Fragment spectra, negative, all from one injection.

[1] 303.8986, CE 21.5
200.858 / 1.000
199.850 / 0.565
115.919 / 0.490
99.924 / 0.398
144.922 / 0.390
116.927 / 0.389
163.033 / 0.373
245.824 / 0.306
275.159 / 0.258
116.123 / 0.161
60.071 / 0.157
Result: Likely inorganic or metal-containing ion. (p = 0.80). Eluted at 13.7 min.

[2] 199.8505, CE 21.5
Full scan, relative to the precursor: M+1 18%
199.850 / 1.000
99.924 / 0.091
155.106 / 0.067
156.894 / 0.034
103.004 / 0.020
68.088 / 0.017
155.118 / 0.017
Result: Likely inorganic or metal-containing ion. A better scan would help confirm this. (p = 0.78). Eluted at 13.7 min.

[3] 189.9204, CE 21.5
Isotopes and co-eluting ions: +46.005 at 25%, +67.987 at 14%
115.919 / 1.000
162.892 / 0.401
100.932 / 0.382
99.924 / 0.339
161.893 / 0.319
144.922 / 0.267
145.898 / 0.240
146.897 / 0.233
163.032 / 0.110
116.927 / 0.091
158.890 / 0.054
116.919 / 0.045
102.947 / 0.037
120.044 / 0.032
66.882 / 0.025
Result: Likely inorganic or metal-containing ion. (p = 0.80). Eluted at 13.7 min.

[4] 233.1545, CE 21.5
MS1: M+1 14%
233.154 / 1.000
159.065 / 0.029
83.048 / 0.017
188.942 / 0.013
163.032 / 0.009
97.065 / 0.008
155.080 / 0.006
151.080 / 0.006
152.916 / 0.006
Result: Tentative composition C15H21O2-. A better scan would help confirm this. Eluted at 13.7 min.

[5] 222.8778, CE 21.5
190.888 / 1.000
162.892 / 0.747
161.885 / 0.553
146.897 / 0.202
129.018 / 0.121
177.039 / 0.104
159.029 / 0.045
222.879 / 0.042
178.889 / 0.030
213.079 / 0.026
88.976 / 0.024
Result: Likely inorganic or metal-containing ion. (p = 0.80). Eluted at 13.7 min.

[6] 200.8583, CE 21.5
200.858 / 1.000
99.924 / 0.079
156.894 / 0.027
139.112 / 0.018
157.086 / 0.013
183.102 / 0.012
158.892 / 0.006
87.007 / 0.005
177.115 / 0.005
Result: Likely inorganic or metal-containing ion. (p = 0.80). Eluted at 13.7 min.

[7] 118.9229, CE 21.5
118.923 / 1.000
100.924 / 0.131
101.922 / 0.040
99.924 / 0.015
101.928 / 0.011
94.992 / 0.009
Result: Likely inorganic or metal-containing ion. (p = 0.80) The spectrum may be mixed. Eluted at 13.7 min.

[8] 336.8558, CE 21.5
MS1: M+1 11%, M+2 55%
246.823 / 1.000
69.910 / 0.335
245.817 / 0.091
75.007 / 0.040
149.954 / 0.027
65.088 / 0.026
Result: Likely inorganic or metal-containing ion. (p = 0.80). Eluted at 13.7 min.

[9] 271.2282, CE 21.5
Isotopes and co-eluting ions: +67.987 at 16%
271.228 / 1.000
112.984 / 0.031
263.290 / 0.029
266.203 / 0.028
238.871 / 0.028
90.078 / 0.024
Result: Composition C16H31O3-; not identified further. A better scan would help confirm this. Eluted at 13.7 min.

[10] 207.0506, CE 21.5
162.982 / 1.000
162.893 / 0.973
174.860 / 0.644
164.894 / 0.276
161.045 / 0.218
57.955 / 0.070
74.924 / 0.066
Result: Likely inorganic or metal-containing ion. (p = 0.80) The spectrum may be mixed. Eluted at 13.7 min.

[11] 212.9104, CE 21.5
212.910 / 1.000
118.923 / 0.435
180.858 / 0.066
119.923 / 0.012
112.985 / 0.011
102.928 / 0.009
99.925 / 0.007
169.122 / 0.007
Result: Likely inorganic or metal-containing ion. (p = 0.80). Eluted at 13.7 min.

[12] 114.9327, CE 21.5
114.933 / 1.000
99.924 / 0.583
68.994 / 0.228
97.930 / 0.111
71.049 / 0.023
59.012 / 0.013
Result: Likely inorganic or metal-containing ion. A better scan would help confirm this. (p = 0.78). Eluted at 13.7 min.

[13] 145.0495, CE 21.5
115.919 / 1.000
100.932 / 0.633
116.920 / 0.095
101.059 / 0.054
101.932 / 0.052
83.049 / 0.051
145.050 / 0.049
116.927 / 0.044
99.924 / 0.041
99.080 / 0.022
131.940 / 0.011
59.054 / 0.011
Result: Likely inorganic or metal-containing ion. (p = 0.80) The spectrum may be mixed. Eluted at 13.7 min.

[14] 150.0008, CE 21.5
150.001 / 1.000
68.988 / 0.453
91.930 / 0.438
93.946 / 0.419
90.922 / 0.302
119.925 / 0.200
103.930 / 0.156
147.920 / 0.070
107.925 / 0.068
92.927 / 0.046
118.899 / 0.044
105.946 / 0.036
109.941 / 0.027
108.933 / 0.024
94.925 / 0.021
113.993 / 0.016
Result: Likely inorganic or metal-containing ion. (p = 0.80) The spectrum may be mixed. Eluted at 13.7 min.

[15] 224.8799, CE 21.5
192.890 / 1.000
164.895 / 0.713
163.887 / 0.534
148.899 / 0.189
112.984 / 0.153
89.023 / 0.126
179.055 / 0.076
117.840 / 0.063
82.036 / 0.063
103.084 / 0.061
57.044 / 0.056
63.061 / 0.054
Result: Likely inorganic or metal-containing ion. (p = 0.80). Eluted at 13.8 min.

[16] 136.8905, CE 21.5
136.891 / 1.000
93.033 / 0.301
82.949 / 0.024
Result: Likely inorganic or metal-containing ion. A better scan would help confirm this. (p = 0.78) The spectrum may be mixed. Eluted at 13.8 min.

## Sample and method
Source: Solanum lycopersicum
MS platform: Thermo Q Exactive Plus Orbitrap
Study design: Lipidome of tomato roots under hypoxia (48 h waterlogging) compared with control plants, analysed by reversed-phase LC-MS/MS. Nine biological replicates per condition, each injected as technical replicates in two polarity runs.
Sample metadata: extract: isopropanol/chloroform/methanol lipid extraction; strain: Moneymaker; treatment: control (no waterlogging); material: roots; method: C30 reversed phase, negative mode
Title: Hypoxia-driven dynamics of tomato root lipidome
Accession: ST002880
